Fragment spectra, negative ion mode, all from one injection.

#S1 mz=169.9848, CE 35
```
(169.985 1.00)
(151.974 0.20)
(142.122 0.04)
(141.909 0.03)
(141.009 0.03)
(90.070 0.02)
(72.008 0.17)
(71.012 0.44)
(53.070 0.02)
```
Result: Mass differences fit H2O to 151.974, H3PO4 to 72.008. tR 464 s.

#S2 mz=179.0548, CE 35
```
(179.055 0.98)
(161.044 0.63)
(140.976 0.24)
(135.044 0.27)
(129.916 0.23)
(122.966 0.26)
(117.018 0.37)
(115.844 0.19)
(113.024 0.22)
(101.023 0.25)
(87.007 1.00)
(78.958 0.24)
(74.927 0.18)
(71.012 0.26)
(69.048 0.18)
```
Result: Tentative composition C6H11O6-. tR 567 s.

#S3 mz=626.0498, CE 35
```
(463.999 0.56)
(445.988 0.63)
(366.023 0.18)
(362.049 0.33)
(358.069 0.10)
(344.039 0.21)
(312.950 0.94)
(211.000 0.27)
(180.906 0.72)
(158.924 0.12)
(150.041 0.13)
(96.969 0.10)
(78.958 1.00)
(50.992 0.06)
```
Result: Composition C16H23N5NaO16P2-; not identified further. Likely class: Purine nucleotides. Another ion of the same compound would help confirm this. Confidence 0.98. tR 625 s.

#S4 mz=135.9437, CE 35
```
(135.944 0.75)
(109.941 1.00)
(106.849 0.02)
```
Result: Reads as inorganic or metal-containing ion. Confidence 0.65. tR 744 s.

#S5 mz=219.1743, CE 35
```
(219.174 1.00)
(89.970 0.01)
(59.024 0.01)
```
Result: Tentative composition C15H23O-. This scan alone may not settle the call. tR 903 s.

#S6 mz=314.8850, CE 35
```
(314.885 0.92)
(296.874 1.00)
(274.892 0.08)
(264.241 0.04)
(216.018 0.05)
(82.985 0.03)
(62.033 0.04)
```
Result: Reads as inorganic or metal-containing ion. Confidence 0.65. tR 947 s.

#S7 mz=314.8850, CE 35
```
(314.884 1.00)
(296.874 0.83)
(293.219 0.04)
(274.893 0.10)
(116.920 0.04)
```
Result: Reads as inorganic or metal-containing ion. Confidence 0.65. tR 1093 s.

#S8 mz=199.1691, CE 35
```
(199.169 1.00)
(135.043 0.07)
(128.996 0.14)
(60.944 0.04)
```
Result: Tentative composition C12H23O2-. tR 1422 s.

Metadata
Species: Mus musculus
Instrument: Thermo Q Exactive Orbitrap
Study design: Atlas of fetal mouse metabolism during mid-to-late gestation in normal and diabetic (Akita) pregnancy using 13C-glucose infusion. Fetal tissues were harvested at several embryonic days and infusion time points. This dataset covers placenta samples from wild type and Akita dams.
Preparation in this study: Tissue homogenized in cold 80% methanol, dried, reconstituted in 50% acetonitrile; HILIC (ZIC-pHILIC) on Vanquish UHPLC with Q Exactive, polarity switching, 13C-glucose tracing.
Material: placenta
Method: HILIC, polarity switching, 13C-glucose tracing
Genotype: wild type
Run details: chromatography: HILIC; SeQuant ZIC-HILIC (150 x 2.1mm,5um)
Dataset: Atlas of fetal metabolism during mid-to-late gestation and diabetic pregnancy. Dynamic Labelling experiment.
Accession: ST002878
